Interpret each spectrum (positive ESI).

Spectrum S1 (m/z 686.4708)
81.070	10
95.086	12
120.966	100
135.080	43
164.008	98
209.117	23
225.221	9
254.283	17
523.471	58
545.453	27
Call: Ion formula C35H70NNaO8P+; adduct and structure open. Likely class: Glycerophospholipids. (p = 0.97). Observed at 10.6 min.
Peaks: m/z 81.070 C6H9+; m/z 95.086 C7H11+; m/z 135.080 C9H11O+; m/z 164.008 C2H8NNaO4P+; m/z 209.117 C12H17O3+; m/z 225.221 C15H29O+; m/z 254.283 C17H36N+; m/z 523.471 C33H63O4+ (C2H7NNaO4P lost); m/z 545.453 C33H62NaO4+ (C2H8NO4P lost)

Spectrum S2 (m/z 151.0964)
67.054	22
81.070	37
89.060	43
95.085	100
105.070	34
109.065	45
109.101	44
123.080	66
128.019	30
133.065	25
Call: C6H15O4+; most likely C6H14O4 as [M+H]+. No structure assigned. Observed at 10.6 min.

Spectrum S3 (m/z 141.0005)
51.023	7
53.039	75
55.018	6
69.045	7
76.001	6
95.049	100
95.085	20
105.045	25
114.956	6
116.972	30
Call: Ion formula C6H5O2S+; adduct and structure open. Another ion of the same compound would help confirm this. Some main peaks are unassigned, so the spectrum may be mixed. Observed at 10.6 min.

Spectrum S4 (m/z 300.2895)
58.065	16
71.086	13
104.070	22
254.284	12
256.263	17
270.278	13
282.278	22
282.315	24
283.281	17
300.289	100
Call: C18H38NO2+; most likely C18H37NO2 as [M+H]+. No structure assigned. (p = 0.84). Observed at 10.6 min.
Peaks: m/z 58.065 C3H8N+; m/z 71.086 C5H11+; m/z 104.070 C4H10NO2+ (C14H28 lost); m/z 254.284 C17H36N+ (CH2O2 lost); m/z 256.263 C16H34NO+ (C2H4O lost); m/z 270.278 C17H36NO+ (CH2O lost); m/z 282.278 C18H36NO+ (H2O lost); m/z 300.289 precursor

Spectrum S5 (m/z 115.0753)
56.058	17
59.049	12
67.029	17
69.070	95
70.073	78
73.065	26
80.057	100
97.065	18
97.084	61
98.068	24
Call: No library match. No formula scored well. Precursor loses H2O to 97.065, C2H2O to 73.065, CH2O2 to 69.070. Fragments with one fitting formula: 97.065 C6H9O+, 73.065 C4H9O+, 69.070 C5H9+, 59.049 C3H7O+. Observed at 10.6 min.

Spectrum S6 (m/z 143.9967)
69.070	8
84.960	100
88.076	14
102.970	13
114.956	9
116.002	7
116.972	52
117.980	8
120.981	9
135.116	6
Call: Reads as inorganic or metal-containing ion. (p = 0.80). Observed at 10.6 min.

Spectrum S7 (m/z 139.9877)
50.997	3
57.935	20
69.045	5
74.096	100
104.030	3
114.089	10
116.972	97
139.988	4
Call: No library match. No formula scored well. Observed at 10.7 min.

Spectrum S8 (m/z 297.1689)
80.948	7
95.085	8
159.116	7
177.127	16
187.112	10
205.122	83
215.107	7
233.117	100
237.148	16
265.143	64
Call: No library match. Ranked ion formulas (unconfirmed): C16H25O5+ (90% of fragment height). The first would be C16H24O5 as [M+H]+. Assuming C16H25O5+: fragments: 265.143 C15H21O4+, 237.148 C14H21O3+, 233.117 C14H17O3+, 215.107 C14H15O2+, 205.122 C13H17O2+, 187.112 C13H15O+, 177.127 C12H17O+, 159.116 C12H15+, 95.085 C7H11+. Precursor loses CH4O to 265.143, C2H4O2 to 237.148. Observed at 10.7 min.

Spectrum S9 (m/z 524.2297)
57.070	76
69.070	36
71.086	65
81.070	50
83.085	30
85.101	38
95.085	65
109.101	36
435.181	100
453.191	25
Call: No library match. No formula scored well. Fragments with one fitting formula: 109.101 C8H13+, 95.085 C7H11+, 85.101 C6H13+, 83.085 C6H11+, 81.070 C6H9+, 71.086 C5H11+, 69.070 C5H9+, 57.070 C4H9+. Observed at 10.7 min.

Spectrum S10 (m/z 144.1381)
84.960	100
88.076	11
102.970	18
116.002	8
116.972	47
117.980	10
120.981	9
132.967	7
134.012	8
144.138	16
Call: C8H18NO+; most likely C8H17NO as [M+H]+. No structure assigned. Some main peaks are unassigned, so the spectrum may be mixed. Observed at 10.7 min.

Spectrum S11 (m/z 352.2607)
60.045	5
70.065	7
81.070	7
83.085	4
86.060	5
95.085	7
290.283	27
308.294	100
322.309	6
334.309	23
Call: Tentative composition C19H39KNO2+. Another ion of the same compound would help confirm this. Some main peaks are unassigned, so the spectrum may be mixed. Observed at 10.7 min.

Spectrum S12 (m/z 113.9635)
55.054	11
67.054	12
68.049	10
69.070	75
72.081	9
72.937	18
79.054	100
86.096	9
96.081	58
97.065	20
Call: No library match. No formula scored well. Observed at 10.7 min.

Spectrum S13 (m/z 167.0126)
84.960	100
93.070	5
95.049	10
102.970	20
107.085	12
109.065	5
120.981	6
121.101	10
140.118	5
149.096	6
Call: Probably not a sample metabolite as such: calcium adduct ion, CaC5H7N2O2+. (p = 0.54). Observed at 10.7 min.

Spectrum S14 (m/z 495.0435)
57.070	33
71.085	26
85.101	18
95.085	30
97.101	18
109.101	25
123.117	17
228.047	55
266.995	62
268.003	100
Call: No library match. Ranked ion formulas (unconfirmed): C17H19O15S+ (94% of fragment height). Fragments with one fitting formula: 123.117 C9H15+, 109.101 C8H13+, 97.101 C7H13+, 95.085 C7H11+, 85.101 C6H13+, 71.085 C5H11+, 57.070 C4H9+. Observed at 10.7 min.

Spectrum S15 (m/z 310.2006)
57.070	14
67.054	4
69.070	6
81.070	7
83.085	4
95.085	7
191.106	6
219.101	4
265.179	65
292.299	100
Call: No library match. No formula scored well. Precursor loses CH3NO to 265.179. Fragments with one fitting formula: 95.085 C7H11+, 81.070 C6H9+, 69.070 C5H9+, 57.070 C4H9+. Observed at 10.7 min.

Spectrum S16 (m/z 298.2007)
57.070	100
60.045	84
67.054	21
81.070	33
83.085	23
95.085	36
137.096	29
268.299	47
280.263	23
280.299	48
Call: Tentative composition C16H28NO4+. (p = 0.83). Observed at 10.7 min.
Peaks: m/z 57.070 C4H9+; m/z 60.045 C2H6NO+; m/z 67.054 C5H7+; m/z 81.070 C6H9+; m/z 83.085 C6H11+; m/z 95.085 C7H11+; m/z 137.096 C9H13O+ (C7H15NO3 lost)

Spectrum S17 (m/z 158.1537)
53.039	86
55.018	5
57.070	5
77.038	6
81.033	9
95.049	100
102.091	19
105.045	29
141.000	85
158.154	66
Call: C9H20NO+; most likely C9H19NO as [M+H]+. No structure assigned. Some main peaks are unassigned, so the spectrum may be mixed. Observed at 10.7 min.

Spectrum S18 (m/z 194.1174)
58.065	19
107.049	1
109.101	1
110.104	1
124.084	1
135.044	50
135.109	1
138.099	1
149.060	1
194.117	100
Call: [M]+ of C11H16NO2; a weak lead is (4-carboxyphenyl)methyl-trimethylazanium, C[N+](C)(C)Cc1ccc(C(=O)O)cc1 or something close to it. (p = 0.52). Observed at 10.8 min.
Candidates for C11H16NO2 [M]+, with the chance of each: (4-carboxyphenyl)methyl-trimethylazanium, C[N+](C)(C)Cc1ccc(C(=O)O)cc1: 0.35; (3-carboxyphenyl)methyl-trimethylazanium, C[N+](C)(C)Cc1cccc(C(=O)O)c1: 0.06; not listed: 0.59
Peaks: m/z 58.065 C3H8N+ (C8H8O2 lost); m/z 135.044 C8H7O2+ (C3H9N lost); m/z 194.117 precursor

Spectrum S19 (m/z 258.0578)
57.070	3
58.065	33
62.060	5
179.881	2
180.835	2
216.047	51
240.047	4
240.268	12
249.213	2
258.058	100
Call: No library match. Ranked ion formulas (unconfirmed): C14H12NO2S+ (60% of fragment height); C8H13NNaO7+ (60% of fragment height). The first would be C14H11NO2S as [M+H]+. Assuming C14H12NO2S+: assigned ions: 240.047 C14H10NOS+, 216.047 C12H10NOS+. Precursor loses C2H2O to 216.047. Observed at 10.8 min.

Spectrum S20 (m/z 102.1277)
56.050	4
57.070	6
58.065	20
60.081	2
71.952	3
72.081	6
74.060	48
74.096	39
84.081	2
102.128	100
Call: Ion formula C6H16N+; adduct and structure open. (p = 1.00). Observed at 10.8 min.
Peaks: m/z 57.070 C4H9+ (C2H7N lost); m/z 58.065 C3H8N+ (C3H8 lost); m/z 60.081 C3H10N+ (C3H6 lost); m/z 72.081 C4H10N+ (C2H6 lost); m/z 74.096 C4H12N+ (C2H4 lost); m/z 102.128 precursor

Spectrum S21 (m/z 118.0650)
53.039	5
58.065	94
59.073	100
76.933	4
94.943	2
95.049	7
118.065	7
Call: Ion formula C8H8N+; adduct and structure open. Observed at 10.8 min.

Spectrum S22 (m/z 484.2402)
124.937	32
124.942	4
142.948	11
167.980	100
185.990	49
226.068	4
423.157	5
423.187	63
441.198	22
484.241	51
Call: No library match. Ranked ion formulas (unconfirmed): C21H44NO5P2S+ (75% of fragment height). Observed at 10.8 min.

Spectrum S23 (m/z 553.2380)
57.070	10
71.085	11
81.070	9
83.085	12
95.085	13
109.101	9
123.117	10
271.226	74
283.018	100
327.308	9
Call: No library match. No formula scored well. Fragments with one fitting formula: 123.117 C9H15+, 109.101 C8H13+, 95.085 C7H11+, 83.085 C6H11+, 81.070 C6H9+, 71.085 C5H11+, 57.070 C4H9+. Observed at 10.8 min.

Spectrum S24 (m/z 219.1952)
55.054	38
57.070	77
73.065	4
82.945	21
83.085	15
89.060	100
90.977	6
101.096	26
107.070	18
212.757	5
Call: Tentatively 1-[2-(2-butoxyethoxy)ethoxy]butane, CCCCOCCOCCOCCCC (C12H26O3, [M+H]+). (p = 0.70). Observed at 10.9 min.
Candidates for C12H26O3 [M+H]+, with the chance of each: 1-[2-(2-butoxyethoxy)ethoxy]butane, CCCCOCCOCCOCCCC: 0.70; not listed: 0.30
Peaks: m/z 55.054 C4H7+ (C8H20O3 lost); m/z 57.070 C4H9+ (C8H18O3 lost); m/z 73.065 C4H9O+ (C8H18O2 lost); m/z 83.085 C6H11+ (C6H16O3 lost); m/z 101.096 C6H13O+ (C6H14O2 lost); m/z 107.070 C4H11O3+ (C8H16 lost)

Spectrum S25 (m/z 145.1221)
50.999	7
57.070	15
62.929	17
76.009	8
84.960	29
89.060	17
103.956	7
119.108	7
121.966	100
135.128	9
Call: C8H17O2+; most likely C8H16O2 as [M+H]+. No structure assigned. Some main peaks are unassigned, so the spectrum may be mixed. Observed at 10.9 min.

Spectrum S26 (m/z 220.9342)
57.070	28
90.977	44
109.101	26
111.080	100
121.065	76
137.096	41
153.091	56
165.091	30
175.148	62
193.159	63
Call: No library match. No formula scored well. Observed at 11.0 min.

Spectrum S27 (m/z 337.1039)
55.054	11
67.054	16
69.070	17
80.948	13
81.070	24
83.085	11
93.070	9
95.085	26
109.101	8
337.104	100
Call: C18H18NaO5+; most likely C18H18O5 as [M+Na]+. No structure assigned. (p = 0.74). Observed at 11.0 min.
Peaks: m/z 55.054 C4H7+; m/z 67.054 C5H7+; m/z 69.070 C5H9+; m/z 81.070 C6H9+; m/z 83.085 C6H11+; m/z 93.070 C7H9+; m/z 95.085 C7H11+; m/z 109.101 C8H13+; m/z 337.104 precursor

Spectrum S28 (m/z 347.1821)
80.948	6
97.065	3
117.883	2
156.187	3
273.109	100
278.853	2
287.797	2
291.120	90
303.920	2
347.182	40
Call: C18H28NaO5+; most likely C18H28O5 as [M+Na]+. No structure assigned. (p = 0.83). Observed at 11.0 min.
Peaks: m/z 273.109 C14H18NaO4+ (C4H10O lost); m/z 291.120 C14H20NaO5+ (C4H8 lost); m/z 347.182 precursor

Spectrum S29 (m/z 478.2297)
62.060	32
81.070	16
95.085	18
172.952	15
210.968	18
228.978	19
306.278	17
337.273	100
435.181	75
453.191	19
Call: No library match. No formula scored well. Fragments with one fitting formula: 95.085 C7H11+, 81.070 C6H9+, 62.060 C2H8NO+. Observed at 11.0 min.

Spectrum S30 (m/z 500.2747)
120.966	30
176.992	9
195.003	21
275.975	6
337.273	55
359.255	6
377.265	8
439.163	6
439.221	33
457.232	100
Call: A weak lead: LPE 18:2, C23H44NO7P, [M+Na]+. (p = 0.52). Observed at 11.0 min.
Peaks: m/z 176.992 C3H7NaO5P+; m/z 195.003 C3H9NaO6P+; m/z 337.273 C21H37O3+ (C2H7NNaO4P lost); m/z 359.255 C21H36NaO3+ (C2H8NO4P lost); m/z 377.265 C21H38NaO4+ (C2H6NO3P lost); m/z 439.221 C21H37NaO6P+ (C2H7NO lost); m/z 457.232 C21H39NaO7P+ (C2H5N lost)

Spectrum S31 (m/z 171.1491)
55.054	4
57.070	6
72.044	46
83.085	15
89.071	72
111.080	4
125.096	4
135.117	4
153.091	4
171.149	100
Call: C9H19N2O+; most likely C9H18N2O as [M+H]+. No structure assigned. (p = 0.89). Observed at 11.1 min.
Candidates for C9H18N2O [M+H]+, with the chance of each: 3-Cyclohexyl-1,1-dimethylurea, CN(C)C(=O)NC1CCCCC1: 0.24; not listed: 0.76
Peaks: m/z 55.054 C4H7+ (C5H12N2O lost); m/z 57.070 C4H9+ (C5H10N2O lost); m/z 72.044 C3H6NO+ (C6H13N lost); m/z 83.085 C6H11+ (C3H8N2O lost); m/z 89.071 C3H9N2O+ (C6H10 lost); m/z 111.080 C7H11O+ (C2H8N2 lost); m/z 125.096 C8H13O+ (CH6N2 lost); m/z 171.149 precursor

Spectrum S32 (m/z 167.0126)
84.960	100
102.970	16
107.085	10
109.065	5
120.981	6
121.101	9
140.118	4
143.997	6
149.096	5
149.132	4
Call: Probably not a sample metabolite as such: calcium adduct ion, CaC5H7N2O2+. (p = 0.54). Observed at 11.1 min.

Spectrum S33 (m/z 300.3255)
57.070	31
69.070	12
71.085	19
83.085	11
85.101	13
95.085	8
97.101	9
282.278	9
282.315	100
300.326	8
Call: A weak lead: SPB 19:0;O, C19H41NO, [M+H]+. (p = 0.61). Observed at 11.1 min.
Peaks: m/z 57.070 C4H9+; m/z 69.070 C5H9+; m/z 71.085 C5H11+; m/z 83.085 C6H11+; m/z 85.101 C6H13+; m/z 95.085 C7H11+; m/z 97.101 C7H13+; m/z 282.315 C19H40N+ (H2O lost); m/z 300.326 precursor

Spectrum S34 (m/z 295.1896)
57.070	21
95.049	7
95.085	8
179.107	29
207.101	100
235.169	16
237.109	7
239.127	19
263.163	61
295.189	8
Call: C17H27O4+; most likely C17H26O4 as [M+H]+. No structure assigned. (p = 0.83). Observed at 11.1 min.
Peaks: m/z 57.070 C4H9+; m/z 95.049 C6H7O+; m/z 95.085 C7H11+; m/z 179.107 C11H15O2+ (C6H12O2 lost); m/z 207.101 C12H15O3+ (C5H12O lost); m/z 235.169 C15H23O2+ (C2H4O2 lost); m/z 239.127 C13H19O4+ (C4H8 lost); m/z 263.163 C16H23O3+ (CH4O lost); m/z 295.189 precursor

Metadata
Species: Bacteroides thetaiotaomicron
Preparation in this study: Bacterial cultures grown anaerobically in minimal medium with alkyne palmitic acid or 13C-labelled precursors; lipids analysed by LC-MS/MS on Q Exactive HF (ddMS2) and TSQ Quantis (PRM), positive mode.
Run details: genotype: wild type; treatment: alkyne palmitic acid; method: positive mode, data-dependent MS2; strain: VPI-5482
Study: Labeled B. thetaiotaomicron sphingolipids and host systems
